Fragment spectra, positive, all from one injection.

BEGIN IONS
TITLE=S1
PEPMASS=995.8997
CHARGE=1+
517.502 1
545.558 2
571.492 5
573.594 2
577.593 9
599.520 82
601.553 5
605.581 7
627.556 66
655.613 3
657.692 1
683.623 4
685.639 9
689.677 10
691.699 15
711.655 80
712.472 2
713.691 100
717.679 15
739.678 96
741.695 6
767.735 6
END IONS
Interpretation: Best ion formula, uncertain: C65H119O6+. A better scan would help confirm this. RT 30.6 min.

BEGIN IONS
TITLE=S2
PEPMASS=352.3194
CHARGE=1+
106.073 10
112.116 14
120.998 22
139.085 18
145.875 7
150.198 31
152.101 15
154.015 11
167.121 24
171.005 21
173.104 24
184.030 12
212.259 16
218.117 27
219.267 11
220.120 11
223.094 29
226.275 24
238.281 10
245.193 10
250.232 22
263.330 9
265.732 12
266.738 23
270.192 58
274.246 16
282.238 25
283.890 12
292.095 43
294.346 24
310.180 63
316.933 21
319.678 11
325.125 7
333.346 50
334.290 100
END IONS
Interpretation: Best ion formula, uncertain: C20H43NNaO2+. Another ion of the same compound would help confirm this. Much of the strong signal is not assigned to this ion. RT 30.6 min.

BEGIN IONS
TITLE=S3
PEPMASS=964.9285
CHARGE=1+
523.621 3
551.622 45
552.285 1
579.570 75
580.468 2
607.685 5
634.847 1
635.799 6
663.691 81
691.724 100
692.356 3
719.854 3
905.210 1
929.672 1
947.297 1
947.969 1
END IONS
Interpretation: Best ion formula, uncertain: C61H122NO6+. A better scan would help confirm this. Estimated probability 0.81. RT 30.6 min.

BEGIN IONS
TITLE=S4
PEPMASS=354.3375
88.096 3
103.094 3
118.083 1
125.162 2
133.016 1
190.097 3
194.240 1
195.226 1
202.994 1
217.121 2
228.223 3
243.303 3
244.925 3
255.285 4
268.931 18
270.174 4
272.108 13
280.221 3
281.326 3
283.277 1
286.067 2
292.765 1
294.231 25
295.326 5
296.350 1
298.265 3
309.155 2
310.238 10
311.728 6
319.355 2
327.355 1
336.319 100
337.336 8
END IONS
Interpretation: Best ion formula, uncertain: C22H44NO2+. Much of the strong signal is not assigned to this ion. RT 30.6 min.

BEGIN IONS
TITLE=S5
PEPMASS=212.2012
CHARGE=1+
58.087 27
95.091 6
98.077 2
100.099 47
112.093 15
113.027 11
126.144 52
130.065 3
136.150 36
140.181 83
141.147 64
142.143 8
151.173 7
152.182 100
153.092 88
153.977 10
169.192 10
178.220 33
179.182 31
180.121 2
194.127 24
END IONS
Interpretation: Best ion formula, uncertain: C13H26NO+. Much of the strong signal is not assigned to this ion. RT 30.7 min.

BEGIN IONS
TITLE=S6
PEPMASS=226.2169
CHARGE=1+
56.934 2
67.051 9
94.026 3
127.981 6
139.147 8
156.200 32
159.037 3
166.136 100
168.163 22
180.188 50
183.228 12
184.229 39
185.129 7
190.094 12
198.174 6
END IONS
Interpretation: Best ion formula, uncertain: C14H28NO+. Estimated probability 0.80. RT 30.7 min.

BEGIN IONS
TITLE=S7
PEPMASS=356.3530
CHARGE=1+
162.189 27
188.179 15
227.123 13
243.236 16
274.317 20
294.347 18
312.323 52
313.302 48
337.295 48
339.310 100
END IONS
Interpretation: Best ion formula, uncertain: C22H46NO2+. RT 30.9 min.

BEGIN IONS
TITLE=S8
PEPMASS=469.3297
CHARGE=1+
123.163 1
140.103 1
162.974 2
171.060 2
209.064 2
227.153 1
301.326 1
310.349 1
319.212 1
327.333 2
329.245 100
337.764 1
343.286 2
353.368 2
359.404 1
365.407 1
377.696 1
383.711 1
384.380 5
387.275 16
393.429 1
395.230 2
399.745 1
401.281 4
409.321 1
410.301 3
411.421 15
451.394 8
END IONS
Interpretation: Best ion formula, uncertain: C28H46NaO4+. A better scan would help confirm this. Estimated probability 0.74. RT 30.9 min.
Peak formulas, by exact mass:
m/z 329.245 C20H34NaO2+

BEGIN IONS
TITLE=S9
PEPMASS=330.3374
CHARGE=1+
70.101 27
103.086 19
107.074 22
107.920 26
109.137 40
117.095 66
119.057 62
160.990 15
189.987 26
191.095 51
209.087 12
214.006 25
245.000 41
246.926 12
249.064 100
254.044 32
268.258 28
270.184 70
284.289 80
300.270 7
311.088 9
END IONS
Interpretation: Best ion formula, uncertain: C20H44NO2+. Much of the strong signal is not assigned to this ion. RT 30.9 min.

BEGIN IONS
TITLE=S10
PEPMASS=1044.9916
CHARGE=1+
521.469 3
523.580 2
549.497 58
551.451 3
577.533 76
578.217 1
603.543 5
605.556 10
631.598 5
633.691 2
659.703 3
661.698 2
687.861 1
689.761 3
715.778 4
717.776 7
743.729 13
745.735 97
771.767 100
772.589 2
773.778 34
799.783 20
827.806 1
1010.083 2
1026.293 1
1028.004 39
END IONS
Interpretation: Best ion formula, uncertain: C67H130NO6+. A better scan would help confirm this. RT 31.0 min.

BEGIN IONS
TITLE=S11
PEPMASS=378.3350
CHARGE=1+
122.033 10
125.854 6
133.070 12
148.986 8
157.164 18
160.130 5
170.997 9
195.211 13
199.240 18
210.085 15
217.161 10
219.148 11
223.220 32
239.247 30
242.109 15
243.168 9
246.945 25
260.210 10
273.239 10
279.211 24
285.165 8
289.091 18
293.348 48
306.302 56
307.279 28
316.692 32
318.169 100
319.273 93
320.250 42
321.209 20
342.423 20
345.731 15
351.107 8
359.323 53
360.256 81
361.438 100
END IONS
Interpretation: Best ion formula, uncertain: C22H45NNaO2+. Another ion of the same compound would help confirm this. Much of the strong signal is not assigned to this ion. RT 31.0 min.

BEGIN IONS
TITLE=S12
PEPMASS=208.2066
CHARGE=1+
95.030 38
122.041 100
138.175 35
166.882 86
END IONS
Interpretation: Best ion formula, uncertain: C14H26N+. Much of the strong signal is not assigned to this ion. RT 31.1 min.

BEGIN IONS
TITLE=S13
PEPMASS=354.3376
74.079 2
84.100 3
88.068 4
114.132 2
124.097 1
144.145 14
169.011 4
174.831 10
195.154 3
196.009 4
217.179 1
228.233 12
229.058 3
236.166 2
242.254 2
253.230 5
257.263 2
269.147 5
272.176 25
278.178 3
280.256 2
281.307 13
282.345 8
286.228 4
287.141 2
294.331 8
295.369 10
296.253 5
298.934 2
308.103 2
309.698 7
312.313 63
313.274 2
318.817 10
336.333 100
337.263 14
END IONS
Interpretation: Best ion formula, uncertain: C22H44NO2+. Much of the strong signal is not assigned to this ion. RT 31.1 min.

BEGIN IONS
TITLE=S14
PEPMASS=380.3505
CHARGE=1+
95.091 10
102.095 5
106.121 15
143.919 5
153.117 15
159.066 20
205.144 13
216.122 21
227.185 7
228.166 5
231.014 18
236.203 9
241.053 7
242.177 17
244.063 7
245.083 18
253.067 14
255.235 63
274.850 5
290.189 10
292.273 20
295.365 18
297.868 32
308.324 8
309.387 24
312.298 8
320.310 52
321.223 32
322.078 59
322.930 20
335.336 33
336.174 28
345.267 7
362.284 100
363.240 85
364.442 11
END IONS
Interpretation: Best ion formula, uncertain: C22H47NNaO2+. Another ion of the same compound would help confirm this. Much of the strong signal is not assigned to this ion. RT 31.1 min.

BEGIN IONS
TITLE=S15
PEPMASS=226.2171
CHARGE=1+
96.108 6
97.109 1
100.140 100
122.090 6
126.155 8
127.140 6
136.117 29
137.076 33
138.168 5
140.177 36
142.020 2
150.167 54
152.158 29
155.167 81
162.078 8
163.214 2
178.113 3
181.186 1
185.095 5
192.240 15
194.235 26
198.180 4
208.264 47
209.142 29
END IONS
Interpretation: Best ion formula, uncertain: C14H28NO+. A better scan would help confirm this. Much of the strong signal is not assigned to this ion. RT 31.1 min.

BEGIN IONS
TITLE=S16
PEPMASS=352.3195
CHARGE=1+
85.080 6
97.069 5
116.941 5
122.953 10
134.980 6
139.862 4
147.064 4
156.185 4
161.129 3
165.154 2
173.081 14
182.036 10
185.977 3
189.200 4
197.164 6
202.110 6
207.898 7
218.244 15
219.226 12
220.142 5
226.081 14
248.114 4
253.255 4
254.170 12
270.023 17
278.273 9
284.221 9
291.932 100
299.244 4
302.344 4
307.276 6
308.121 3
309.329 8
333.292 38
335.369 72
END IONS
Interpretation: Ion formula C20H43NNaO2+; adduct and structure open. Another ion of the same compound would help confirm this. Much of the strong signal is not assigned to this ion. RT 31.2 min.

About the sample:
Source: Homo sapiens
MS platform: LTQ Orbitrap Velos
Run details: strain: HEK293T; material: cells; treatment: viral protein NSP4 plasmid; time: 48 h
Title: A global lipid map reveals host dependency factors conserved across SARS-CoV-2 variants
